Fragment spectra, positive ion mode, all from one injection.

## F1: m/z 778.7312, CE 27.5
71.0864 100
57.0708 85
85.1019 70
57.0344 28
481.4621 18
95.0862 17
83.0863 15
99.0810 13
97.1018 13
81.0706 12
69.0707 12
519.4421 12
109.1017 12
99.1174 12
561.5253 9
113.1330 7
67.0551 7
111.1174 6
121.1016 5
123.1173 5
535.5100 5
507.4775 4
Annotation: Best ion formula, uncertain: C49H96NO5+. Retention 1209 s.
Peak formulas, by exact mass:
  57.0344: C3H5O+
  57.0708: C4H9+
  67.0551: C5H7+
  69.0707: C5H9+
  71.0864: C5H11+
  81.0706: C6H9+
  83.0863: C6H11+
  85.1019: C6H13+
  95.0862: C7H11+
  97.1018: C7H13+
  99.0810: C6H11O+
  99.1174: C7H15+
  109.1017: C8H13+
  111.1174: C8H15+
  113.1330: C8H17+
  481.4621: C31H61O3+
  535.5100: C35H67O3+
  561.5253: C37H69O3+

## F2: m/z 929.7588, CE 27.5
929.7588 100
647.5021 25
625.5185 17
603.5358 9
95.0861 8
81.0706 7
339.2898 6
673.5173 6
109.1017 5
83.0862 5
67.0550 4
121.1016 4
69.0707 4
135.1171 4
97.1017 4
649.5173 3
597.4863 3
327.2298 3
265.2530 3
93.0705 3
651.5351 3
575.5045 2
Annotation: Best ion formula, uncertain: C59H102NaO6+. Retention 1210 s.
Peak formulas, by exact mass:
  67.0550: C5H7+
  69.0707: C5H9+
  81.0706: C6H9+
  83.0862: C6H11+
  93.0705: C7H9+
  95.0861: C7H11+
  97.1017: C7H13+
  109.1017: C8H13+
  265.2530: C18H33O+
  597.4863: C37H66NaO4+
  625.5185: C39H70NaO4+
  647.5021: C41H68NaO4+
  651.5351: C41H72NaO4+
  929.7588: C59H102NaO6+ (precursor)

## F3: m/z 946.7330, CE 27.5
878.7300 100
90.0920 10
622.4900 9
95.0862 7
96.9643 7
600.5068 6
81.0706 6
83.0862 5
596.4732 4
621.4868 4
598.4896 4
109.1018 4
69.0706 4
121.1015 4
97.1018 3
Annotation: Fragments with one fitting formula: 95.0862 C7H11+, 90.0920 C4H12NO+, 81.0706 C6H9+. No formula scored well. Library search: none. Retention 1211 s.

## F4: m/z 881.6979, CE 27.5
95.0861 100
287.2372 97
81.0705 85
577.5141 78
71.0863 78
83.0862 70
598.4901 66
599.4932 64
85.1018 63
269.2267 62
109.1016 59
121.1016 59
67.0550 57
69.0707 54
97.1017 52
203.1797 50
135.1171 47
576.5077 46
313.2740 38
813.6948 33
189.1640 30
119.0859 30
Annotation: Fragments with one fitting formula: 119.0859 C9H11+, 109.1016 C8H13+, 97.1017 C7H13+, 95.0861 C7H11+, 85.1018 C6H13+, 83.0862 C6H11+, 81.0705 C6H9+, 71.0863 C5H11+, 69.0707 C5H9+, 67.0550 C5H7+. No formula scored well. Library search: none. The spectrum may be mixed. Retention 1217 s.

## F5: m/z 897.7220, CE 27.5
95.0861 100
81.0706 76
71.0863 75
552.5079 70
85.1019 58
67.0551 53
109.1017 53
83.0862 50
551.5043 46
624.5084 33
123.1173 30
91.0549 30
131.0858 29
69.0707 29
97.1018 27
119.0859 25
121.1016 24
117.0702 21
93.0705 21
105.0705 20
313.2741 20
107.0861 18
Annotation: Fragments with one fitting formula: 131.0858 C10H11+, 119.0859 C9H11+, 117.0702 C9H9+, 109.1017 C8H13+, 107.0861 C8H11+, 105.0705 C8H9+, 97.1018 C7H13+, 95.0861 C7H11+, 93.0705 C7H9+, 91.0549 C7H7+, 85.1019 C6H13+, 83.0862 C6H11+, 81.0706 C6H9+, 71.0863 C5H11+, 69.0707 C5H9+, 67.0551 C5H7+. Commonly read as 91.0549 (benzyl or tropylium), though other structures fit. No formula scored well. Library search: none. The spectrum may be mixed. Retention 1219 s.

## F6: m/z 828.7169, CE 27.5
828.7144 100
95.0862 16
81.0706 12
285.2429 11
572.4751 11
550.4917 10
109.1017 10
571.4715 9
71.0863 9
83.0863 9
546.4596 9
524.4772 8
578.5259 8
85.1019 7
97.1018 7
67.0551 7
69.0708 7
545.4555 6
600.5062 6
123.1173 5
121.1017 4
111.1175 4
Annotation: Best ion formula, uncertain: C51H96NaO6+. Retention 1224 s.

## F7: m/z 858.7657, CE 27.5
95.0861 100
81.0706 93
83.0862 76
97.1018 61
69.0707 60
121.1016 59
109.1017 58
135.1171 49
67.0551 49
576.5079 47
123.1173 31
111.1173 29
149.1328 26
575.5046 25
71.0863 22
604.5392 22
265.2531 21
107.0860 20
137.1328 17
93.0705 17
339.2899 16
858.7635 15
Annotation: Best ion formula, uncertain: C55H101O6+. Retention 1225 s.

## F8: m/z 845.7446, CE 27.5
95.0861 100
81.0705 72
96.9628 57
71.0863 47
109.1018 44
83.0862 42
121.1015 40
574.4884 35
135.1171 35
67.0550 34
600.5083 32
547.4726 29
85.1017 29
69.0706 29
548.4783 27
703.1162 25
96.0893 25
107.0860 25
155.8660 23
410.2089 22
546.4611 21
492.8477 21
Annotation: Fragments with one fitting formula: 109.1018 C8H13+, 107.0860 C8H11+, 95.0861 C7H11+, 85.1017 C6H13+, 83.0862 C6H11+, 81.0705 C6H9+, 71.0863 C5H11+, 69.0706 C5H9+, 67.0550 C5H7+. No formula scored well. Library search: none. Retention 1226 s.

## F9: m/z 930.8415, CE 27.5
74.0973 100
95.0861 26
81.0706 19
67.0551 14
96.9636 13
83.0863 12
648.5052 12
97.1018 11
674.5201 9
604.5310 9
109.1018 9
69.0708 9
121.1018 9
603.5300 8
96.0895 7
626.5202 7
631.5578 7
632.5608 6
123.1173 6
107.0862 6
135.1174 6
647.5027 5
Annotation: Fragments with one fitting formula: 109.1018 C8H13+, 107.0862 C8H11+, 97.1018 C7H13+, 95.0861 C7H11+, 83.0863 C6H11+, 81.0706 C6H9+, 74.0973 C4H12N+, 69.0708 C5H9+, 67.0551 C5H7+. No formula scored well. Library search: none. Retention 1226 s.

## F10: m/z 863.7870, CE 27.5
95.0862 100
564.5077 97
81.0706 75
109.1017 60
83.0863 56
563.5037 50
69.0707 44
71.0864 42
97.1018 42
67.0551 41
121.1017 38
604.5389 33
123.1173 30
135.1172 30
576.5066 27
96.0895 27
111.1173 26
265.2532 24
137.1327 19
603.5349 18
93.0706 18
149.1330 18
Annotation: Best ion formula, uncertain: C54H104NO6+. Retention 1231 s.

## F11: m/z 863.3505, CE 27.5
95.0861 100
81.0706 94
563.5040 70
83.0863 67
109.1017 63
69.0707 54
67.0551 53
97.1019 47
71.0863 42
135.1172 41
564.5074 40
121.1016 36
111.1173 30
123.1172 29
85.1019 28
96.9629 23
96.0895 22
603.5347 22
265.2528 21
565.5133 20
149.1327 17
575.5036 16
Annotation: Fragments with one fitting formula: 111.1173 C8H15+, 109.1017 C8H13+, 97.1019 C7H13+, 95.0861 C7H11+, 85.1019 C6H13+, 83.0863 C6H11+, 81.0706 C6H9+, 71.0863 C5H11+, 69.0707 C5H9+, 67.0551 C5H7+. No formula scored well. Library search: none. The spectrum may be mixed. Retention 1231 s.

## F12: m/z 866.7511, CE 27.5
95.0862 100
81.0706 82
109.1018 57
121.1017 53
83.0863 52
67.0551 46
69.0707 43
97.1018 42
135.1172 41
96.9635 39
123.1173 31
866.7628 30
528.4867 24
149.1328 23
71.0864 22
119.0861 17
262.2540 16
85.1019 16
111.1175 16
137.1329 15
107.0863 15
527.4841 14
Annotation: Fragments with one fitting formula: 119.0861 C9H11+, 111.1175 C8H15+, 109.1018 C8H13+, 107.0863 C8H11+, 97.1018 C7H13+, 95.0862 C7H11+, 85.1019 C6H13+, 83.0863 C6H11+, 81.0706 C6H9+, 71.0864 C5H11+, 69.0707 C5H9+, 67.0551 C5H7+. No formula scored well. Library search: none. Retention 1232 s.

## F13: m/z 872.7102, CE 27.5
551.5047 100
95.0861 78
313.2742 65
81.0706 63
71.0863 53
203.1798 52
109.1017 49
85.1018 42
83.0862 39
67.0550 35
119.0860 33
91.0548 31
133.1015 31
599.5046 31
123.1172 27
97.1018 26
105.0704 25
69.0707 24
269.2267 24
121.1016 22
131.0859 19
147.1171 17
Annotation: Best ion formula, uncertain: C52H99KNO6+. Another ion of the same compound would help confirm this. Estimated probability 0.57. The spectrum may be mixed. Retention 1232 s.
Peak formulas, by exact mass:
  67.0550: C5H7+
  69.0707: C5H9+
  71.0863: C5H11+
  81.0706: C6H9+
  83.0862: C6H11+
  85.1018: C6H13+
  91.0548: C7H7+
  95.0861: C7H11+
  97.1018: C7H13+
  105.0704: C8H9+
  109.1017: C8H13+
  119.0860: C9H11+
  131.0859: C10H11+
  133.1015: C10H13+
  147.1171: C11H15+
  203.1798: C15H23+
  269.2267: C20H29+
  313.2742: C19H37O3+
  551.5047: C35H67O4+

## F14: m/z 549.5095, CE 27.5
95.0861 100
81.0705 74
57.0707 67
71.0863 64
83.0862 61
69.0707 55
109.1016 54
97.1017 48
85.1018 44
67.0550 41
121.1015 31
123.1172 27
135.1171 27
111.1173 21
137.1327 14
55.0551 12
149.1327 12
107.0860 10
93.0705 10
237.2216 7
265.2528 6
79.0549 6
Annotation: Fragments with one fitting formula: 111.1173 C8H15+, 109.1016 C8H13+, 107.0860 C8H11+, 97.1017 C7H13+, 95.0861 C7H11+, 93.0705 C7H9+, 85.1018 C6H13+, 83.0862 C6H11+, 81.0705 C6H9+, 79.0549 C6H7+, 71.0863 C5H11+, 69.0707 C5H9+, 67.0550 C5H7+, 57.0707 C4H9+, 55.0551 C4H7+. No formula scored well. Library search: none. The spectrum may be mixed. Retention 1232 s.

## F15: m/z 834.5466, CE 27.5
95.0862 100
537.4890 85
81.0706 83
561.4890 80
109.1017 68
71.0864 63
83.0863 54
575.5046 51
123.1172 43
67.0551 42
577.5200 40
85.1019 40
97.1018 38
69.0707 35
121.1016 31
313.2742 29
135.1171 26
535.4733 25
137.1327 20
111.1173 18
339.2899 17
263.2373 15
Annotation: Fragments with one fitting formula: 111.1173 C8H15+, 109.1017 C8H13+, 97.1018 C7H13+, 95.0862 C7H11+, 85.1019 C6H13+, 83.0863 C6H11+, 81.0706 C6H9+, 71.0864 C5H11+, 69.0707 C5H9+, 67.0551 C5H7+. No formula scored well. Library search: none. The spectrum may be mixed. Retention 1234 s.

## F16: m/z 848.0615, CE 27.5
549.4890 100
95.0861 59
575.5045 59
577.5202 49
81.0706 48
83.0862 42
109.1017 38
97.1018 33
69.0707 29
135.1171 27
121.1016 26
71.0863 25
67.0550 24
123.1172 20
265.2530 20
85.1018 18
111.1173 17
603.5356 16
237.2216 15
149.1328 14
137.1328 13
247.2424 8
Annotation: Fragments with one fitting formula: 111.1173 C8H15+, 109.1017 C8H13+, 97.1018 C7H13+, 95.0861 C7H11+, 85.1018 C6H13+, 83.0862 C6H11+, 81.0706 C6H9+, 71.0863 C5H11+, 69.0707 C5H9+, 67.0550 C5H7+. No formula scored well. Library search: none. The spectrum may be mixed. Retention 1235 s.

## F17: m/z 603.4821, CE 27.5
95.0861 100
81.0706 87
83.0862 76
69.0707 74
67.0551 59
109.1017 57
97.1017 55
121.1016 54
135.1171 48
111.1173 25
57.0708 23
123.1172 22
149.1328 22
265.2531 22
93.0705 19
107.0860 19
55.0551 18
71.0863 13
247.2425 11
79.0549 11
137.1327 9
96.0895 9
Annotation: Fragments with one fitting formula: 111.1173 C8H15+, 109.1017 C8H13+, 107.0860 C8H11+, 97.1017 C7H13+, 95.0861 C7H11+, 93.0705 C7H9+, 83.0862 C6H11+, 81.0706 C6H9+, 79.0549 C6H7+, 71.0863 C5H11+, 69.0707 C5H9+, 67.0551 C5H7+, 57.0708 C4H9+, 55.0551 C4H7+. Candidate ion formulas, none certain: C34H67O8+, score 0.37. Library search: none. The spectrum may be mixed. Retention 1237 s.

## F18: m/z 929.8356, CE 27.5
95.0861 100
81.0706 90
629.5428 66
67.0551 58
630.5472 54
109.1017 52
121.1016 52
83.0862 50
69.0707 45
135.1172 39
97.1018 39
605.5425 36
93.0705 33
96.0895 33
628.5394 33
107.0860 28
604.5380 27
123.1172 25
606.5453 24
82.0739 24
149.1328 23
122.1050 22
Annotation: Best ion formula, uncertain: C59H110NO6+. What was isolated is the M+1 isotope of that ion. Estimated probability 0.88. Retention 1239 s.

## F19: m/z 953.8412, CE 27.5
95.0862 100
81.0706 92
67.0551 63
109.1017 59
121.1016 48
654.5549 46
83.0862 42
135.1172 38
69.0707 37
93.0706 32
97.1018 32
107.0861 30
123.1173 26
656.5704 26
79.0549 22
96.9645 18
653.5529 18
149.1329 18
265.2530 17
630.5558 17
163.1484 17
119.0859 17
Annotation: Best ion formula, uncertain: C61H110NO6+. Retention 1240 s.

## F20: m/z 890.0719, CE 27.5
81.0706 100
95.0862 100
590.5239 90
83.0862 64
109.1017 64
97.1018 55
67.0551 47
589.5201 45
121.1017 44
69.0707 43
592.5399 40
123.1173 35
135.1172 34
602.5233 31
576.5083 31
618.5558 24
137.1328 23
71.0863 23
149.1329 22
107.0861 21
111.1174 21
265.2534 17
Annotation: Fragments with one fitting formula: 111.1174 C8H15+, 109.1017 C8H13+, 107.0861 C8H11+, 97.1018 C7H13+, 95.0862 C7H11+, 83.0862 C6H11+, 81.0706 C6H9+, 71.0863 C5H11+, 69.0707 C5H9+, 67.0551 C5H7+. No formula scored well. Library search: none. The spectrum may be mixed. Retention 1240 s.

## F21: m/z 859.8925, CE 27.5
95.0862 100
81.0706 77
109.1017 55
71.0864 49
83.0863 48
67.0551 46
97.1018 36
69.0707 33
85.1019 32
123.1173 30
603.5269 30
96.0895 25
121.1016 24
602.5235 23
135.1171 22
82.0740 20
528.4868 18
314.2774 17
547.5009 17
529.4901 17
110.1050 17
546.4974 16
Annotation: Fragments with one fitting formula: 109.1017 C8H13+, 97.1018 C7H13+, 95.0862 C7H11+, 85.1019 C6H13+, 83.0863 C6H11+, 81.0706 C6H9+, 71.0864 C5H11+, 69.0707 C5H9+, 67.0551 C5H7+. No formula scored well. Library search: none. The spectrum may be mixed. Retention 1240 s.

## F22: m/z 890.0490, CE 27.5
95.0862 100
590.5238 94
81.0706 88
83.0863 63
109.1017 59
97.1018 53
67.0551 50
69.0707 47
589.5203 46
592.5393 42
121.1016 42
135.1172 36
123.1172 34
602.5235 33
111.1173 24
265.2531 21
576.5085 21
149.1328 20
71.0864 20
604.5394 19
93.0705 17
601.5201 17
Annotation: Fragments with one fitting formula: 111.1173 C8H15+, 109.1017 C8H13+, 97.1018 C7H13+, 95.0862 C7H11+, 93.0705 C7H9+, 83.0863 C6H11+, 81.0706 C6H9+, 71.0864 C5H11+, 69.0707 C5H9+, 67.0551 C5H7+. No formula scored well. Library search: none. The spectrum may be mixed. Retention 1242 s.

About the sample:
Sample origin: Homo sapiens
MS platform: Thermo Q Exactive Orbitrap
This injection: material: adipose tissue; clinical group: healthy; extract: hexane phase (neutral lipids); extraction phase: HEX; chromatography: Reversed phase; Thermo Accucore C18 (150 x 2.1mm,2.6um); sample source: Abdominal WAT
Project: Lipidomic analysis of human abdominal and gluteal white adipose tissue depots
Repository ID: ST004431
